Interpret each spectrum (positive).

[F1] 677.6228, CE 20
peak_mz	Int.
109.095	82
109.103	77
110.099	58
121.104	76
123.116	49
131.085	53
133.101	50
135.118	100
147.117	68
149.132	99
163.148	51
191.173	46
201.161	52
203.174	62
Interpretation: Ion formula probably C47H81O2+. A better scan would help confirm this. Some main peaks are unassigned, so the spectrum may be mixed. Observed at 422 s.

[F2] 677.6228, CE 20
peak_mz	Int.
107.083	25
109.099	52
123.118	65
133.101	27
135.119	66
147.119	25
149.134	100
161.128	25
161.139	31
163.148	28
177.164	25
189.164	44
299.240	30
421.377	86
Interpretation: Ion formula probably C47H81O2+. A better scan would help confirm this. Some main peaks are unassigned, so the spectrum may be mixed. Observed at 422 s.

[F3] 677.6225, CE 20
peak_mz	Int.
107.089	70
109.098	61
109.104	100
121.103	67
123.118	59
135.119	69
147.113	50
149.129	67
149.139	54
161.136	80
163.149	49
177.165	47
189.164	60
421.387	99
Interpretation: Ion formula probably C47H81O2+. A better scan would help confirm this. Some main peaks are unassigned, so the spectrum may be mixed. Observed at 423 s.

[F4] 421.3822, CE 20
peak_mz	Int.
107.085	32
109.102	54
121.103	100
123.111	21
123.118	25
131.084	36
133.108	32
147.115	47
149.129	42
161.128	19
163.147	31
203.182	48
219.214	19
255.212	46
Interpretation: Fragments with one fitting formula: 123.118 C9H15+, 109.102 C8H13+. Observed at 423 s.

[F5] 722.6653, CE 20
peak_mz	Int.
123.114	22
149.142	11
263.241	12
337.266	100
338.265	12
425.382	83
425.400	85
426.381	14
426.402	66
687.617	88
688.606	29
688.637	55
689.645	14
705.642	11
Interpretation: Ion formula probably C45H88NO5+. Some main peaks are unassigned, so the spectrum may be mixed. Observed at 423 s.

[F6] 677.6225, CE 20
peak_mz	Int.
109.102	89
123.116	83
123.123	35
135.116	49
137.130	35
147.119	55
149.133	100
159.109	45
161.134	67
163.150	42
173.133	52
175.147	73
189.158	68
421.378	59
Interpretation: Ion formula probably C47H81O2+. A better scan would help confirm this. Observed at 423 s.

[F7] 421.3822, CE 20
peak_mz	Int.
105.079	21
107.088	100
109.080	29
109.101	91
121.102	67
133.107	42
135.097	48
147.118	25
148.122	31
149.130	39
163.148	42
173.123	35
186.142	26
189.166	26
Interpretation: Ion formula probably C31H49+. Some main peaks are unassigned, so the spectrum may be mixed. Observed at 423 s.

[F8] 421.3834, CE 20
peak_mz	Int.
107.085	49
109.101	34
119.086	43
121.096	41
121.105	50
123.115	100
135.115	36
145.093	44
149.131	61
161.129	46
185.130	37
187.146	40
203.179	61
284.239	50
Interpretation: Ion formula probably C31H49+. Possibly formed in the source. Some main peaks are unassigned, so the spectrum may be mixed. Observed at 424 s.

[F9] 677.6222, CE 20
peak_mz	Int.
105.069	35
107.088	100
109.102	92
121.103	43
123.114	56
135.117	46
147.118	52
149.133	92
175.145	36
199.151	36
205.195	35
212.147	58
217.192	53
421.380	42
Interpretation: Ion formula probably C47H81O2+. A better scan would help confirm this. Some main peaks are unassigned, so the spectrum may be mixed. Observed at 424 s.

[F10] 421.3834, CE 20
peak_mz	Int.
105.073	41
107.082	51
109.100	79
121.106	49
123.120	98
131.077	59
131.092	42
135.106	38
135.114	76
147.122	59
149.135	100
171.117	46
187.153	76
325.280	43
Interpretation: Ion formula probably C31H49+. Possibly formed in the source. Some main peaks are unassigned, so the spectrum may be mixed. Observed at 424 s.

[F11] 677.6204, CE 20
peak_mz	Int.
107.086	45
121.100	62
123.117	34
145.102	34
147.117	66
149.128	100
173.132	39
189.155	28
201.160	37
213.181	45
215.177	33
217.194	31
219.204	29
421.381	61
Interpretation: Ion formula probably C47H81O2+. Observed at 425 s.

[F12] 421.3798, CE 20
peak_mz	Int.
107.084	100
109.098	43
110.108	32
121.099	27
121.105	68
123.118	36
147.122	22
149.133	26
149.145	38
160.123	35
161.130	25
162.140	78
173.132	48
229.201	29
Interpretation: Fragments with one fitting formula: 173.132 C13H17+, 149.133 C11H17+, 123.118 C9H15+. Observed at 425 s.

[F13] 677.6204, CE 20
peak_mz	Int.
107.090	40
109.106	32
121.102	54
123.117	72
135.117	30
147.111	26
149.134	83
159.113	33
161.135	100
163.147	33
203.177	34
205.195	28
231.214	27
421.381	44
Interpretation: Ion formula probably C47H81O2+. Some main peaks are unassigned, so the spectrum may be mixed. Observed at 425 s.

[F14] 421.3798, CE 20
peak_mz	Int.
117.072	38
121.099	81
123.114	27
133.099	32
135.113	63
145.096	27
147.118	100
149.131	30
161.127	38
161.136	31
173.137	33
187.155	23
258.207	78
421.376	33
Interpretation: Ion formula probably C31H49+. Possibly formed in the source. Some main peaks are unassigned, so the spectrum may be mixed. Observed at 425 s.

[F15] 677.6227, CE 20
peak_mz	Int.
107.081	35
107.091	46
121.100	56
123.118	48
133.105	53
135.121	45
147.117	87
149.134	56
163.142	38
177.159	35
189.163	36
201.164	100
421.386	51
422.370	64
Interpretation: Ion formula probably C47H81O2+. Some main peaks are unassigned, so the spectrum may be mixed. Observed at 426 s.

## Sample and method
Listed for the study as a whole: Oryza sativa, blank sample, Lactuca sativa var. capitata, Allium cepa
Acquired on: Waters Xevo G2 Q-Tof
Sample metadata: tissue: pericarp; organism: Musa x paradisiaca
Project: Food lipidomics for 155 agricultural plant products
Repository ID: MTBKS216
